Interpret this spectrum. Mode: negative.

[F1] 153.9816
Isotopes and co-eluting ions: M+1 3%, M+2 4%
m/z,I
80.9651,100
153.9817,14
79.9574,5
Ion C2H4NO5S-, likely [M-H]- of C2H5NO5S; structure open. Estimated probability 0.84. Elutes at 1.0 min. CE 40.
Annotated peaks: 80.9651 HO3S- (C2H3NO2 lost) | 153.9817 C2H4NO5S- precursor
Possible structures for C2H5NO5S [M-H]- (probability): (2-amino-2-oxoethyl) hydrogen sulfate, NC(=O)COS(=O)(=O)O: 9% | 2-amino-2-sulfoacetic acid, NC(C(=O)O)S(=O)(=O)O: 7% | 3-(aminomethyl)dioxirane-3-sulfonic acid, NCC1(S(=O)(=O)O)OO1: 5% | other: 79%

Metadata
MS platform: Thermo Orbitrap Exploris 120
Run type: pooled QC
This injection: material: Colon; chromatography: HILIC; Premier ZHILIC column (2.1 × 100 mm, 1.7 μm)
Dataset: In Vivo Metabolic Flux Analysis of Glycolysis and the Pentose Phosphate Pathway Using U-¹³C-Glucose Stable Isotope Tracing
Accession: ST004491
